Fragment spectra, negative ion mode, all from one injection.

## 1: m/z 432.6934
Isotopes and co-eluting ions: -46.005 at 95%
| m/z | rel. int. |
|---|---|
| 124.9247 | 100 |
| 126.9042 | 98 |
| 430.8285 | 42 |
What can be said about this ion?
Likely inorganic or metal-containing ion. (p = 0.80). RT 396 s.

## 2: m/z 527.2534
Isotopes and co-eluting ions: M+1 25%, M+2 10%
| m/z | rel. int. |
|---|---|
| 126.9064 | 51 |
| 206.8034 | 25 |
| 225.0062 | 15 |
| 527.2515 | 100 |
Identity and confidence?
Composition C23H43O11S-; not identified further. This scan alone may not settle the call. RT 396 s.

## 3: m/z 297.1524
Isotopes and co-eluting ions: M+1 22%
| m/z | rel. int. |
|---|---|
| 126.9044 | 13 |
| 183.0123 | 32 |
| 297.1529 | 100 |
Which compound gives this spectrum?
C16H25O3S-; most likely C16H26O3S as [M-H]-. No structure assigned. Class: Benzene and substituted derivatives. This scan alone may not settle the call. (p = 0.93). RT 397 s.
Ranked candidates for C16H26O3S [M-H]-: 4-decan-3-ylbenzenesulfonic acid, CCCCCCCC(CC)c1ccc(S(=O)(=O)O)cc1 (0.17); 4-decan-2-ylbenzenesulfonic acid, CCCCCCCCC(C)c1ccc(S(=O)(=O)O)cc1 (0.06); 4-decylbenzenesulfonic acid, CCCCCCCCCCc1ccc(S(=O)(=O)O)cc1 (0.04); 4-decan-5-ylbenzenesulfonic acid, CCCCCC(CCCC)c1ccc(S(=O)(=O)O)cc1 (0.04); C10-LAS, CCCCCCC(CCC)c1ccc(S(=O)(=O)O)cc1 (0.03); other (0.66)
Assigned peaks: m/z 297.1529 C16H25O3S- (precursor); m/z 183.0123 C8H7O3S-

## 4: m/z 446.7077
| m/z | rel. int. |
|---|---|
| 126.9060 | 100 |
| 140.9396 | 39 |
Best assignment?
Likely inorganic or metal-containing ion. This scan alone may not settle the call. (p = 0.74). RT 398 s.

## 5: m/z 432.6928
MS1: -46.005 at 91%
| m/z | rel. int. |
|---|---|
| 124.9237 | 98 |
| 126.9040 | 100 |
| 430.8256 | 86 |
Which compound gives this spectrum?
Likely inorganic or metal-containing ion. (p = 0.80). RT 398 s.

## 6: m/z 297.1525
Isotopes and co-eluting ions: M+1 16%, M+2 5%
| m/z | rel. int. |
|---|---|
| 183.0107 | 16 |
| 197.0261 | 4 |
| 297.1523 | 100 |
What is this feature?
Composition C16H25O3S-; not identified further. This scan alone may not settle the call. RT 400 s.

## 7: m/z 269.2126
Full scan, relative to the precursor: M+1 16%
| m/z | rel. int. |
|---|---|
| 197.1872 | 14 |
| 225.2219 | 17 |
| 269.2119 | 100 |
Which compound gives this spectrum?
Composition C16H29O3-; not identified further. This scan alone may not settle the call. (p = 0.94). RT 406 s.
Assigned peaks: m/z 269.2119 C16H29O3- (precursor); m/z 225.2219 C15H29O- (CO2 lost)

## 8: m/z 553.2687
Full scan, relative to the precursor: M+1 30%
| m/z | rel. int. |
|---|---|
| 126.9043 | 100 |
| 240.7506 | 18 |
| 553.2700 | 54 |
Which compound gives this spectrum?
Composition C25H45O11S-; not identified further. This scan alone may not settle the call. Much of the strong signal is not assigned to this ion. RT 407 s.

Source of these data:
Organism: Asparagopsis taxiformis
MS platform: Bruker timsTOF
Extract: crude extract
Sampling year: 2021
Material: gametophyte thalli
Time: Summer
Sample: sample source: sample; site: Shikmona
Study: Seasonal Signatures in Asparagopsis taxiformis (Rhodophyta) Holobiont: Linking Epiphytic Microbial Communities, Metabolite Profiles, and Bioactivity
